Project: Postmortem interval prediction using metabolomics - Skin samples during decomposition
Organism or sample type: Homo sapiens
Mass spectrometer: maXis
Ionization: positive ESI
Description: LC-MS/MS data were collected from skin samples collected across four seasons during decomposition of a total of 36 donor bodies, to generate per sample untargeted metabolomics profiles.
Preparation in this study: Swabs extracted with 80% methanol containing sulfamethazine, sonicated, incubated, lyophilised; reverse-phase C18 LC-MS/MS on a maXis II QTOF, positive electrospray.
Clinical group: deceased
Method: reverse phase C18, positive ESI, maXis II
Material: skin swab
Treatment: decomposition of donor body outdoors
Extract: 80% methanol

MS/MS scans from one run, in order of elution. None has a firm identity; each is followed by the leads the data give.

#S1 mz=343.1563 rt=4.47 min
High (>50%): m/z 163.075 [C10H11O2+]
Mid (15-50%): m/z 105.034 [C7H5O+]
Low (<15%): m/z 80.087, 95.087 [C7H11+], 96.085, 99.083, 119.086 [C9H11+], 121.101 [C9H13+], 131.104, 135.022, 147.082 [C10H11O+], 159.107, 160.973, 163.109, 164.025, 164.080, 165.088, 179.084 [C14H11+], 181.125, 189.095, 189.111 [C9H17O4+], 189.150, 195.077, 202.144, 209.115 [C12H17O3+], 235.130, 249.178, 252.202, 278.217, 307.190, 323.171, 325.237, 333.091, 341.146, 341.175, 341.269
-> Tentatively Di(propylene glycol) dibenzoate, CC(COCC(C)OC(=O)c1ccccc1)OC(=O)c1ccccc1 or a related isomer (C20H22O5, [M+H]+). Confidence 0.58.
Ranked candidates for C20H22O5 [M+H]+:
- Di(propylene glycol) dibenzoate, CC(COCC(C)OC(=O)c1ccccc1)OC(=O)c1ccccc1: 0.43
- something else: 0.57

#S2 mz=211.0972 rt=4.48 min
High (>50%): m/z 105.035 [C7H5O+ benzoyl], 149.060 [C9H9O2+]
Low (<15%): m/z 95.053, 129.021, 135.116, 148.942, 150.030, 150.047, 150.062, 181.047, 193.122, 194.174, 209.038
-> [M+H]+ of C11H14O4, probably 2-(2-Hydroxyethoxy)ethyl benzoate, O=C(OCCOCCO)c1ccccc1. Class: Benzene and substituted derivatives. A better scan would help confirm this. Confidence 0.76.
Ranked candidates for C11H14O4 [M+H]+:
- 2-(2-Hydroxyethoxy)ethyl benzoate, O=C(OCCOCCO)c1ccccc1: 0.76
- something else: 0.24

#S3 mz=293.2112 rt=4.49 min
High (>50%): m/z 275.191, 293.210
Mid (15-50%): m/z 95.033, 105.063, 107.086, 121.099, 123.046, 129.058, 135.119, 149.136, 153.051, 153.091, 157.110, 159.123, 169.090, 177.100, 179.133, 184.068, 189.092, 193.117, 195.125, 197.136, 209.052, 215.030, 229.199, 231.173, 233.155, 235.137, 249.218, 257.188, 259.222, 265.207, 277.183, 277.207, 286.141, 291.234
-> Best ion formula, uncertain: C18H29O3+. A better scan would help confirm this. Some main peaks are unassigned, so the spectrum may be mixed.

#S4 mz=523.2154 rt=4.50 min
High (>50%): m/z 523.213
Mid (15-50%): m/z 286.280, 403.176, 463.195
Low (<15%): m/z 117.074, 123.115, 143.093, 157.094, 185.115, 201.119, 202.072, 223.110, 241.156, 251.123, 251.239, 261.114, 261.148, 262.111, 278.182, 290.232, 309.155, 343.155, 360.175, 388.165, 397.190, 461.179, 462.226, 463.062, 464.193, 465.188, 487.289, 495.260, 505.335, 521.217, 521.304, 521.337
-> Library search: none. No formula scored well. Neutral losses: C2H4O2 to 463.195, C6H12O6 to 343.155.

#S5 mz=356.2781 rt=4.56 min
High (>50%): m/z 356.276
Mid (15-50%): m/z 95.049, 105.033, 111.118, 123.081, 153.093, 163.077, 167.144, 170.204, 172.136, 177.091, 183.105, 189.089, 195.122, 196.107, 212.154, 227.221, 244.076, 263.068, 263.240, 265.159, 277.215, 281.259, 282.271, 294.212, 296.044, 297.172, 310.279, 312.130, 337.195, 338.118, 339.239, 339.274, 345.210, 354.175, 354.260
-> Best ion formula, uncertain: C20H38NO4+.

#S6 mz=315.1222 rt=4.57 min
High (>50%): m/z 149.060 [C9H9O2+]
Low (<15%): m/z 105.035 [C7H5O+ benzoyl], 119.074, 137.077, 137.095 [C9H13O+], 149.113, 150.061, 151.065, 157.091, 163.056, 164.075, 170.056, 173.096, 173.130, 188.146, 191.049, 193.100, 198.176, 277.221, 278.186, 280.182, 281.167, 296.237, 296.294, 297.183, 313.092, 313.164, 313.191, 313.225, 313.317
-> [M+H]+ of C18H18O5, probably Diethylene glycol dibenzoate, O=C(OCCOCCOC(=O)c1ccccc1)c1ccccc1. A better scan would help confirm this. Confidence 0.84.
Ranked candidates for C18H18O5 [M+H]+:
- Diethylene glycol dibenzoate, O=C(OCCOCCOC(=O)c1ccccc1)c1ccccc1: 0.84
- something else: 0.16

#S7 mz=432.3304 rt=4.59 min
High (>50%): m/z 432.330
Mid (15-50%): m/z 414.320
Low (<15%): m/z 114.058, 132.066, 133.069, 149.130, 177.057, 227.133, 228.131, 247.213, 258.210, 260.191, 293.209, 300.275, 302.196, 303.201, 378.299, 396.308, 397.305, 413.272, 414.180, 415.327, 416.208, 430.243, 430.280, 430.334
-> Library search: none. No formula scored well. Neutral losses: H2O to 414.320, 2 H2O to 396.308.

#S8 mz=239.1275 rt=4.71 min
High (>50%): m/z 163.074 [C10H11O2+]
Mid (15-50%): m/z 221.138, 221.159
Low (<15%): m/z 95.045, 99.082 [C6H11O+], 105.029, 105.071 [C8H9+], 106.030, 111.048, 117.093 [C6H13O2+], 161.132, 164.078, 177.113, 177.129 [C12H17O+], 178.131, 179.141, 185.140, 195.121, 222.156, 223.196
-> Best ion formula, uncertain: C13H19O4+. Confidence 0.64.
Ranked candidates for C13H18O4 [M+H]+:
- 1-(2-hydroxypropoxy)propan-2-yl benzoate, CC(O)COCC(C)OC(=O)c1ccccc1: 0.14
- 1-(1-hydroxypropan-2-yloxy)propan-2-yl benzoate, CC(CO)OCC(C)OC(=O)c1ccccc1: 0.05
- something else: 0.81

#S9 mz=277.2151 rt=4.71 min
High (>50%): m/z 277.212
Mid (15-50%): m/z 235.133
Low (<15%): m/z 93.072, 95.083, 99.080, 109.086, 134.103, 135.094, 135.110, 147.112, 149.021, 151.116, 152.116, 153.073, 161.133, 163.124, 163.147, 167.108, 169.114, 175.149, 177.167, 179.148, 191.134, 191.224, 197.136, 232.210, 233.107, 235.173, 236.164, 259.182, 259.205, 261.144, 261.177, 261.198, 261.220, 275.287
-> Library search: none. No formula scored well. Neutral losses: H2O to 259.205.

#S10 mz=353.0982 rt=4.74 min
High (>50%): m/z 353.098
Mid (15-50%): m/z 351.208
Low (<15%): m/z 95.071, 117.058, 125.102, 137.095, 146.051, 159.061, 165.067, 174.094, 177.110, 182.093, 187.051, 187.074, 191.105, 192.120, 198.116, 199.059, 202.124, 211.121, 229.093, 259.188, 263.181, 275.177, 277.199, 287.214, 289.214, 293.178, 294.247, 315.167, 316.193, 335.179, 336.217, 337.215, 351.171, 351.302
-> Ion formula C18H18NaO6+; adduct and structure open. This ion alone may not settle the call.

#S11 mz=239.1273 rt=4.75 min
High (>50%): m/z 163.074 [C10H11O2+]
Mid (15-50%): m/z 105.034 [C7H5O+]
Low (<15%): m/z 106.037, 117.090 [C6H13O2+], 128.118, 137.057, 163.106, 164.080, 175.137, 222.114, 223.161, 223.210
-> Likely formula C13H18O4 ([M+H]+, ion C13H19O4+). Class: Benzene and substituted derivatives. A better scan would help confirm this. Confidence 0.93.
Ranked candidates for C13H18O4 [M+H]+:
- 1-(2-hydroxypropoxy)propan-2-yl benzoate, CC(O)COCC(C)OC(=O)c1ccccc1: 0.17
- 1-(1-hydroxypropan-2-yloxy)propan-2-yl benzoate, CC(CO)OCC(C)OC(=O)c1ccccc1: 0.08
- 2-(2-hydroxypropoxy)propyl benzoate, CC(O)COC(C)COC(=O)c1ccccc1: 0.08
- 3-(3-hydroxypropoxy)propyl benzoate, O=C(OCCCOCCCO)c1ccccc1: 0.05
- 2-(1-hydroxypropan-2-yloxy)propyl benzoate, CC(CO)OC(C)COC(=O)c1ccccc1: 0.04
- something else: 0.58

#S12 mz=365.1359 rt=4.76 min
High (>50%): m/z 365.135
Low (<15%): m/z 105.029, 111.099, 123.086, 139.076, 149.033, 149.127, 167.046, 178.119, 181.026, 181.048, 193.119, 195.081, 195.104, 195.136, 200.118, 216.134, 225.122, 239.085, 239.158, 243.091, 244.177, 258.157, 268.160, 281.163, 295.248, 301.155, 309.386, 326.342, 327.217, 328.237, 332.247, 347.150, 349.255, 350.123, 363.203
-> Ion formula C20H22NaO5+; adduct and structure open. This ion alone may not settle the call.

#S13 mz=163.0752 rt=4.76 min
High (>50%): m/z 163.076 [C10H11O2+ precursor]
Mid (15-50%): m/z 105.033 [C7H5O+]
Low (<15%): m/z 105.011, 121.115
-> Likely formula C10H10O2 ([M+H]+, ion C10H11O2+). Confidence 0.85.
Ranked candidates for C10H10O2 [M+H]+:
- Benzoylacetone, CC(=O)CC(=O)c1ccccc1: 0.30
- Allyl benzoate, C=CCOC(=O)c1ccccc1: 0.09
- 1-(7-methoxycyclohepta-1,3,4,6-tetraen-1-yl)ethanone, COC1=CC=C=CC=C1C(C)=O: 0.04
- something else: 0.57

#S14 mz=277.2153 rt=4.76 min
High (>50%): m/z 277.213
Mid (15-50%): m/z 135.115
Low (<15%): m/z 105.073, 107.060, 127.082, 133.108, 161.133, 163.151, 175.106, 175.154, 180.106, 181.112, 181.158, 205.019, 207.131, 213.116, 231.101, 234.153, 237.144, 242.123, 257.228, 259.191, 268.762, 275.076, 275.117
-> Ion formula C18H29O2+; adduct and structure open. A better scan would help confirm this.

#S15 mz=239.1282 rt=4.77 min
High (>50%): m/z 163.075 [C10H11O2+]
Mid (15-50%): m/z 105.036
Low (<15%): m/z 85.092, 87.046, 117.091 [C6H13O2+], 118.095, 123.032, 125.135, 152.113, 164.078, 179.110, 203.114, 213.216, 222.061, 239.126 [C13H19O4+ precursor]
-> Likely formula C13H18O4 ([M+H]+, ion C13H19O4+). Class: Benzene and substituted derivatives. A better scan would help confirm this. Confidence 0.92.
